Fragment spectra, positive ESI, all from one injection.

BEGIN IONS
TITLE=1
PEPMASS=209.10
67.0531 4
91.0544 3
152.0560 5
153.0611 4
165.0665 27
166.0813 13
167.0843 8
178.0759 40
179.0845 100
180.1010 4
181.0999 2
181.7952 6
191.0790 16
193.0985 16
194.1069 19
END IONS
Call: Reads as inorganic or metal-containing ion. This scan alone may not settle the call. (p = 0.78). It comes off at 10.8 min.

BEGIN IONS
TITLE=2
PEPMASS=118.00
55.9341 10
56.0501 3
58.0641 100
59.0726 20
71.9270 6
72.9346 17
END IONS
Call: Reads as inorganic or metal-containing ion. This scan alone may not settle the call. (p = 0.78). It comes off at 10.8 min.

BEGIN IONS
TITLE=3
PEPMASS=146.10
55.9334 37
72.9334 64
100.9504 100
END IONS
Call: Reads as inorganic or metal-containing ion. This scan alone may not settle the call. (p = 0.78). It comes off at 10.8 min.

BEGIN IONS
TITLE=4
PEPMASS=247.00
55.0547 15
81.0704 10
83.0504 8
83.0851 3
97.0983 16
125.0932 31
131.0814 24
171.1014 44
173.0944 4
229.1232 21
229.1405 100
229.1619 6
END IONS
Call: No confident formula. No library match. It comes off at 10.7 min.

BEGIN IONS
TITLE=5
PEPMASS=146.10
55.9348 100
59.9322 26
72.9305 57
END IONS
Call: Reads as inorganic or metal-containing ion. This scan alone may not settle the call. (p = 0.78). It comes off at 10.8 min.

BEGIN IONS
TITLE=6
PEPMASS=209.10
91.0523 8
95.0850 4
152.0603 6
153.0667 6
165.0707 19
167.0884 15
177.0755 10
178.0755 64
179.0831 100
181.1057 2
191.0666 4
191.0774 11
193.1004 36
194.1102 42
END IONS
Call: Reads as inorganic or metal-containing ion. This scan alone may not settle the call. (p = 0.78). It comes off at 10.7 min.

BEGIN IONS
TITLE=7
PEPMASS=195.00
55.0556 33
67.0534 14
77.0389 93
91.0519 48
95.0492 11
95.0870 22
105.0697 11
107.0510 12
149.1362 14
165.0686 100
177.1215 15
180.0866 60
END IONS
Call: No confident formula. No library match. It comes off at 10.7 min.

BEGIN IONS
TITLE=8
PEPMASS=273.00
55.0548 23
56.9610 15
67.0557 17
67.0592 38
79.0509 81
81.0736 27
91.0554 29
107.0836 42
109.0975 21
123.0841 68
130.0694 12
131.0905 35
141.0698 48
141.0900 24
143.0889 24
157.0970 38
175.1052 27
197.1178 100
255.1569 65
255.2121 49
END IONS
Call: No confident formula. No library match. It comes off at 10.8 min.

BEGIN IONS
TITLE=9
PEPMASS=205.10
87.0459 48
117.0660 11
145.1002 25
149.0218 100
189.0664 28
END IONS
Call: Reads as inorganic or metal-containing ion. This scan alone may not settle the call. (p = 0.78). It comes off at 10.8 min.

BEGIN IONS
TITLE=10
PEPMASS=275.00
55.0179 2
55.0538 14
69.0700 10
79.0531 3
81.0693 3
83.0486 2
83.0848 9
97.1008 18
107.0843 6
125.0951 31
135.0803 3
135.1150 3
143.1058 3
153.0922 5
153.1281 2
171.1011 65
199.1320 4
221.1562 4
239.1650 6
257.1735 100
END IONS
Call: By mass alone: 69.0700 C5H9+, 55.0538 C4H7+. No confident formula. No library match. It comes off at 10.8 min.

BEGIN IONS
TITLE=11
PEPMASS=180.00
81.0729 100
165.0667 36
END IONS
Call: Reads as inorganic or metal-containing ion. This scan alone may not settle the call. (p = 0.78). It comes off at 10.7 min.

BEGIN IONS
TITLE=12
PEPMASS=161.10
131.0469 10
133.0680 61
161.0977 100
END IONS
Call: Reads as inorganic or metal-containing ion. This scan alone may not settle the call. (p = 0.78). It comes off at 10.8 min.

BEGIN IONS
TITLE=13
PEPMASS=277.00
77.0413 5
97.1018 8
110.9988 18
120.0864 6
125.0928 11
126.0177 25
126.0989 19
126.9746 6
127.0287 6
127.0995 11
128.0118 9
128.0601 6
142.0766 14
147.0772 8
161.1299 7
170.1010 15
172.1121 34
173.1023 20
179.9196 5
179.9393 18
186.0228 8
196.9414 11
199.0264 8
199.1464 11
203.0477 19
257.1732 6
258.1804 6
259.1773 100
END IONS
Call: Reads as inorganic or metal-containing ion. This scan alone may not settle the call. (p = 0.78). It comes off at 10.8 min.

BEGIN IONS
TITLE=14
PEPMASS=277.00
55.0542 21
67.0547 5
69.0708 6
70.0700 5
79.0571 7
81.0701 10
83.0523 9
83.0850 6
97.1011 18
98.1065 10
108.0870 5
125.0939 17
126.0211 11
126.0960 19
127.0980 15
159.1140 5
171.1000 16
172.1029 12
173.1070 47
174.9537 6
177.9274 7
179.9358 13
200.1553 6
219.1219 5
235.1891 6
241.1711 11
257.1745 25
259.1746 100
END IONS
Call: Reads as inorganic or metal-containing ion. This scan alone may not settle the call. (p = 0.78). It comes off at 10.7 min.

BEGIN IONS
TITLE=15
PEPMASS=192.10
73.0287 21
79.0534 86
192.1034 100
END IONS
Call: Reads as inorganic or metal-containing ion. This scan alone may not settle the call. (p = 0.78). It comes off at 10.8 min.

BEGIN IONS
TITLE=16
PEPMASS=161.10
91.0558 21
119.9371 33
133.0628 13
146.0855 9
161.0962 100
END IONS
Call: Reads as inorganic or metal-containing ion. This scan alone may not settle the call. (p = 0.78). It comes off at 10.8 min.

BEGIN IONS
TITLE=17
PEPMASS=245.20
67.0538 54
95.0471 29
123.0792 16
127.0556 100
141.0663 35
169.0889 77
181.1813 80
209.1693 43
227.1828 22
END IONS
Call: By mass alone: 67.0538 C5H7+. No confident formula. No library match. It comes off at 10.7 min.

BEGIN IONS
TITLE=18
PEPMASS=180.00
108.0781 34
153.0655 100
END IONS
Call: Reads as inorganic or metal-containing ion. This scan alone may not settle the call. (p = 0.78). It comes off at 10.8 min.

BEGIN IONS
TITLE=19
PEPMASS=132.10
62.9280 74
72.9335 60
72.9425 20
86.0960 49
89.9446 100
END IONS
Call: By mass alone: 86.0960 C5H12N+. Possible markers: 86.0960 (leucine or isoleucine immonium). No confident formula. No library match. It comes off at 10.8 min.

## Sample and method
Source: Mus musculus
MS platform: ABI Sciex 5600 TripleTOF
This injection: genotype: wild type; material: serum; treatment: none (chow diet); chromatography: Reversed phase; ACQUITY UPLC BEH C18 (100 x 2.1mm,1.7um)
Study: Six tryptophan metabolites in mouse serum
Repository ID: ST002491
